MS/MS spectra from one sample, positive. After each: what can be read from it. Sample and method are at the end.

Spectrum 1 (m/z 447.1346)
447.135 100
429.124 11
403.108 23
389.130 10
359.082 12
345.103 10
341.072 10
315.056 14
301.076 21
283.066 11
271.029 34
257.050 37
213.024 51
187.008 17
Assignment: Losses from the precursor: H2O to 429.124, C6H10O4 to 301.076. No confident formula. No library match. CE 25.

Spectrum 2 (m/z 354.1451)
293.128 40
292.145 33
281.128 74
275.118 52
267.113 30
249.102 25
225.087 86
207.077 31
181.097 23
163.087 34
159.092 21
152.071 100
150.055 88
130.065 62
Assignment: Likely formula C19H19N3O4 ([M+H]+, ion C19H20N3O4+). Estimated probability 0.86. CE 30.
Structure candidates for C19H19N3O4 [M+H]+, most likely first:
Cc1ncc(CO)c(C2NC(C(=O)O)Cc3c2[nH]c2ccccc32)c1O (46%)
Cc1ncc(CO)c(C=NC(Cc2c[nH]c3ccccc23)C(=O)O)c1O (9%)
O=C(O)C1=CC(=CC=NC(Cc2c[nH]c3ccccc23)C(=O)O)CCN1 (3%)
none of these (42%)
Annotated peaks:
130.065 C9H8N+
150.055 C8H8NO2+
152.071 C8H10NO2+
159.092 C10H11N2+
163.087 C9H11N2O+
181.097 C9H13N2O2+
207.077 C10H11N2O3+
225.087 C10H13N2O4+
249.102 C16H13N2O+
267.113 C16H15N2O2+
275.118 C18H15N2O+
281.128 C17H17N2O2+
292.145 C18H18N3O+
293.128 C18H17N2O2+

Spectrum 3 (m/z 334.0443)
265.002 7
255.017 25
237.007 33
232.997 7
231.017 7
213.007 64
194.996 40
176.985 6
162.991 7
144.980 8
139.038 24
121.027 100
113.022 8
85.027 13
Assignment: Reads as calcium adduct ion (CaC10H16NO9+). Estimated probability 0.60. CE 30.

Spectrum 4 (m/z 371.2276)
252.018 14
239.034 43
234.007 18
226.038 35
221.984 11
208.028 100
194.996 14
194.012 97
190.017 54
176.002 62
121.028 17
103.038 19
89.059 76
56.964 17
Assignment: Ion formula C16H35O9+; adduct and structure open. A better scan would help confirm this. Much of the strong signal is not assigned to this ion. CE 50.

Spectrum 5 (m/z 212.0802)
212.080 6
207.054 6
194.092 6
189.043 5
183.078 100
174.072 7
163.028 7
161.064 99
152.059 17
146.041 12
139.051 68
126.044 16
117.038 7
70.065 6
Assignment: Losses from the precursor: C2H4O2 to 152.059. By mass alone: 70.065 C4H8N+. No confident formula. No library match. CE 30.

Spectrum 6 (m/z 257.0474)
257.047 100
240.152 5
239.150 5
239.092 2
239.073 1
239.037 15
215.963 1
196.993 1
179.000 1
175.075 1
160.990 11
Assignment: Reads as iron adduct ion (FeC10H17O4+). A better scan would help confirm this. Estimated probability 0.84. CE 10.

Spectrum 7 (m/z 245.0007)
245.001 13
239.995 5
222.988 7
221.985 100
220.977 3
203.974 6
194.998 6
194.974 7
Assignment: Reads as inorganic or metal-containing ion. Estimated probability 0.80. CE 20.

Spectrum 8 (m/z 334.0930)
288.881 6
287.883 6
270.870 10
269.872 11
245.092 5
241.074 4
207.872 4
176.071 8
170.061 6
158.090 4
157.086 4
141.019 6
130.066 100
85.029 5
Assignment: Ion formula C16H16NO7+; adduct and structure open. A better scan would help confirm this. Estimated probability 0.97. CE 25.
Annotated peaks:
85.029 C4H5O2+
130.066 C9H8N+
141.019 C6H5O4+
170.061 C11H8NO+
176.071 C10H10NO2+

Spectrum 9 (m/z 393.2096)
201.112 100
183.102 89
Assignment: Likely Octaethylene glycol, OCCOCCOCCOCCOCCOCCOCCOCCO or a close isomer (C16H34O9, [M+Na]+). Another ion of the same compound would help confirm this. Estimated probability 0.70. CE 20.
Annotated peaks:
183.102 C10H15O3+
201.112 C10H17O4+

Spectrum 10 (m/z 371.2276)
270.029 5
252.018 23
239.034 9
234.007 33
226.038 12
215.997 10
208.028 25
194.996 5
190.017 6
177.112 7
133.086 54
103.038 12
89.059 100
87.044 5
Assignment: Likely Octaethylene glycol, OCCOCCOCCOCCOCCOCCOCCOCCO or a close isomer (C16H34O9, [M+H]+). Estimated probability 0.81. CE 25.
Structure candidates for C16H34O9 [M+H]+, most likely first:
Octaethylene glycol, OCCOCCOCCOCCOCCOCCOCCOCCO (31%)
none of these (69%)
Annotated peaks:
87.044 C4H7O2+
89.059 C4H9O2+
103.038 C4H7O3+
133.086 C6H13O3+
177.112 C8H17O4+

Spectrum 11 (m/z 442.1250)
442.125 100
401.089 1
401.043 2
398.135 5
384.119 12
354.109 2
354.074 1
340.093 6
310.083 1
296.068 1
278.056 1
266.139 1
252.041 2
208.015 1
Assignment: Losses from the precursor: CO2 to 398.135. Formula candidates: C21H20N3O8+, score 0.78. Top candidate: [M+H]+ of C21H19N3O8. If C21H20N3O8+: main product ions: 398.135 C20H20N3O6+, 384.119 C19H18N3O6+, 354.109 C18H16N3O5+, 340.093 C17H14N3O5+, 310.083 C16H12N3O4+, 296.068 C15H10N3O4+, 278.056 C15H8N3O3+. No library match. CE 25.

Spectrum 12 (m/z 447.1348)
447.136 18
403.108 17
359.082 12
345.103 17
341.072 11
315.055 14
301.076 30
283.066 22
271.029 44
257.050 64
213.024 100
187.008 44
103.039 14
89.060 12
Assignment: Losses from the precursor: C6H10O4 to 301.076. By mass alone: 103.039 C4H7O3+, 89.060 C4H9O2+. No confident formula. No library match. CE 30.

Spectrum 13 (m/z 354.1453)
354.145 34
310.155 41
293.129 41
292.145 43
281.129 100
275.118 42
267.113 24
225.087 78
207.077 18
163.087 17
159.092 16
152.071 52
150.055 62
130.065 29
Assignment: Likely formula C19H19N3O4 ([M+H]+, ion C19H20N3O4+). Estimated probability 0.85. CE 25.
Structure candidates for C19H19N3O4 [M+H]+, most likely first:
Cc1ncc(CO)c(C2NC(C(=O)O)Cc3c2[nH]c2ccccc32)c1O (46%)
Cc1ncc(CO)c(C=NC(Cc2c[nH]c3ccccc23)C(=O)O)c1O (9%)
O=C(O)C1=CC(=CC=NC(Cc2c[nH]c3ccccc23)C(=O)O)CCN1 (3%)
none of these (42%)
Annotated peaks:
130.065 C9H8N+
150.055 C8H8NO2+
152.071 C8H10NO2+
159.092 C10H11N2+
163.087 C9H11N2O+
207.077 C10H11N2O3+
225.087 C10H13N2O4+
267.113 C16H15N2O2+
275.118 C18H15N2O+
281.129 C17H17N2O2+
292.145 C18H18N3O+
293.129 C18H17N2O2+
310.155 C18H20N3O2+
354.145 C19H20N3O4+ (precursor)

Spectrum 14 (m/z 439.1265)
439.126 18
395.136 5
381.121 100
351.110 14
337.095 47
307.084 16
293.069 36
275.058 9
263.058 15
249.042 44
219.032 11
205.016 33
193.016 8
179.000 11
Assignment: Reads as iron adduct ion (FeC16H31O10+). A better scan would help confirm this. Estimated probability 0.72. CE 40.

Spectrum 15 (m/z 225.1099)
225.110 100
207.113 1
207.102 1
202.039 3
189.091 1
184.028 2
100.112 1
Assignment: Tentative composition C10H18NaO4+. Possibly formed in the source. CE 15.

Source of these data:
Species named by the depositors: Homo sapiens
Data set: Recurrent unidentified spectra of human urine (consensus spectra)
